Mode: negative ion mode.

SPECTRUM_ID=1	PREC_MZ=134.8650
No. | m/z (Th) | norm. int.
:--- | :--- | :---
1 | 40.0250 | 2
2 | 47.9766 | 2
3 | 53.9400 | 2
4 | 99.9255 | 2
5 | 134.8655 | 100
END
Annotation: Likely inorganic or metal-containing ion. Confidence 0.65. Retention time: 383 s. Energy setting: 77.

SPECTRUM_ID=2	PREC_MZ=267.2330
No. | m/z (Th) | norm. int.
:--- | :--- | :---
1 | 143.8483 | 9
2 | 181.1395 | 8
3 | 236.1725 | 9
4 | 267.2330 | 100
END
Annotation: Tentative composition C17H31O2-. Retention time: 383 s. Energy setting: 77.

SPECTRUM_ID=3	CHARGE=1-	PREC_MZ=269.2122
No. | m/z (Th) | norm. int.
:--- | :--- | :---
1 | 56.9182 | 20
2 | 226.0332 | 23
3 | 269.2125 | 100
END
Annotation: Tentative composition C16H29O3-. This scan alone may not settle the call. Retention time: 383 s. Energy setting: 77.

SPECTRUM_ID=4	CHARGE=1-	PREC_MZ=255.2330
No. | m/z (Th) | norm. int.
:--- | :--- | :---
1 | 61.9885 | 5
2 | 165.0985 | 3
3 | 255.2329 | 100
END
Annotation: The ion is C16H31O2-. This scan alone may not settle the call. Retention time: 383 s. Energy setting: 77.

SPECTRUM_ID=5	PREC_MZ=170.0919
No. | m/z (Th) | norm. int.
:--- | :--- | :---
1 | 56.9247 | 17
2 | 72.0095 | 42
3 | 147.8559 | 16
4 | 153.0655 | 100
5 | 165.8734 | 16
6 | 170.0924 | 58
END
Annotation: Precursor loses NH3 to 153.0655. No formula scored well. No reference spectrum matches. Retention time: 384 s. Energy setting: 77.

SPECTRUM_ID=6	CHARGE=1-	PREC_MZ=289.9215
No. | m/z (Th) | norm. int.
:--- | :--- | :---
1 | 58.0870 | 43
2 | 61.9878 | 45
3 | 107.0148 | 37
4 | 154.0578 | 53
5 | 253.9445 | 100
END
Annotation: Likely inorganic or metal-containing ion. This scan alone may not settle the call. Confidence 0.78. Retention time: 384 s. Energy setting: 77.

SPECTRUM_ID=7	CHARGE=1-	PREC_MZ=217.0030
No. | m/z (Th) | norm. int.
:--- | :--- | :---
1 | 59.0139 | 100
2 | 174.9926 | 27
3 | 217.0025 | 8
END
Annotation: Precursor loses C2H2O to 174.9926. Tentative formulas, best first: C4H11O6P2-, score 0.23. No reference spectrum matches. Retention time: 385 s. Energy setting: 77.

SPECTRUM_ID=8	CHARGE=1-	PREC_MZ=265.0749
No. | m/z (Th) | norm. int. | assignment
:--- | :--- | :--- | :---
1 | 52.0818 | 24 | 
2 | 59.0140 | 100 | C2H3O2-
3 | 65.0722 | 28 | 
4 | 70.0218 | 25 | 
END
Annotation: Likely formula C10H18O6S ([M-H]-, ion C10H17O6S-). This scan alone may not settle the call. Confidence 0.73. Retention time: 388 s. Energy setting: 77.

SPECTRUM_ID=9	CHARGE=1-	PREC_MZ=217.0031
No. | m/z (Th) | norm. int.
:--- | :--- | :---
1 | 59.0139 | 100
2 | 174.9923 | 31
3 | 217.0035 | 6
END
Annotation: Precursor loses C2H2O to 174.9923. No formula scored well. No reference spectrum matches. Retention time: 388 s. Energy setting: 77.

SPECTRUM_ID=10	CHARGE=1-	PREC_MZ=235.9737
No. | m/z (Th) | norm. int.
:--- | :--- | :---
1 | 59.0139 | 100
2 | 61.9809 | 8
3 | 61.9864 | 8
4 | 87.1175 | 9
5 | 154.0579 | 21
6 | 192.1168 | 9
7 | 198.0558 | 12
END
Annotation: No formula scored well. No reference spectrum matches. Retention time: 389 s. Energy setting: 77.

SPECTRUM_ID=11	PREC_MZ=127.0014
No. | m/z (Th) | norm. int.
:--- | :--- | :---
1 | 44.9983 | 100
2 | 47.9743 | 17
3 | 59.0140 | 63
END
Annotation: Likely salt cluster ion: C3H4O4Na-. This scan alone may not settle the call. Confidence 0.95. Retention time: 389 s. Energy setting: 77.

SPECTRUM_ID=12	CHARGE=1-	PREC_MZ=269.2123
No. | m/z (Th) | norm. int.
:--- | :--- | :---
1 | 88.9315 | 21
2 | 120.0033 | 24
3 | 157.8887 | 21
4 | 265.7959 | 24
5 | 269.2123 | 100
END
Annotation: Tentative composition C16H29O3-. Retention time: 390 s. Energy setting: 77.

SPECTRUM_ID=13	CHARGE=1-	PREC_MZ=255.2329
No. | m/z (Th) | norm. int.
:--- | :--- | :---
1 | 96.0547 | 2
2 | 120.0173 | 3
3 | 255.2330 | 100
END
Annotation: The ion is C16H31O2-. This scan alone may not settle the call. Retention time: 391 s. Energy setting: 77.

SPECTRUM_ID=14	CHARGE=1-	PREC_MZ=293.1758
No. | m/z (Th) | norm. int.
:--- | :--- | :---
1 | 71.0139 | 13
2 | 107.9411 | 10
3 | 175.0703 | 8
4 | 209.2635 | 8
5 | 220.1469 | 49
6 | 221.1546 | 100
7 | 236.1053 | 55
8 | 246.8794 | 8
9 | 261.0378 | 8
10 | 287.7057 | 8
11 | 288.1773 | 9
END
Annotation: Tentative formulas, best first: C17H25O4-, score 0.91. If C17H25O4-: assigned ions: 221.1546 C14H21O2-, 71.0139 C3H3O2-. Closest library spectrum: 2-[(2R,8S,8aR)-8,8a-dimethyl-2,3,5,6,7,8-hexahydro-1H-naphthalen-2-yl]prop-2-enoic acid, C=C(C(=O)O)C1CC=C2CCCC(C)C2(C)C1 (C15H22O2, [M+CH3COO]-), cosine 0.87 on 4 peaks; too weak to name it. Retention time: 391 s. Energy setting: 77.

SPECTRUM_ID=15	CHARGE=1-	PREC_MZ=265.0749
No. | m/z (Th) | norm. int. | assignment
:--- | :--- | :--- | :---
1 | 50.9671 | 19 | 
2 | 59.0140 | 100 | C2H3O2-
3 | 202.8830 | 21 | 
END
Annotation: Likely formula C10H18O6S ([M-H]-, ion C10H17O6S-). This scan alone may not settle the call. Confidence 0.73. Retention time: 391 s. Energy setting: 77.

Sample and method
Sample origin: Escherichia coli
Mass spectrometer: Thermo Orbitrap Exploris 240
Preparation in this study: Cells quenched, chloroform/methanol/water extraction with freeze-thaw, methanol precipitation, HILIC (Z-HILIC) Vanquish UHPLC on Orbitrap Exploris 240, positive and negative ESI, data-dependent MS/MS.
Time: 4 h
Strain: clinical isolate
Dose: 4x MIC
Material: bacterial cell pellet
Data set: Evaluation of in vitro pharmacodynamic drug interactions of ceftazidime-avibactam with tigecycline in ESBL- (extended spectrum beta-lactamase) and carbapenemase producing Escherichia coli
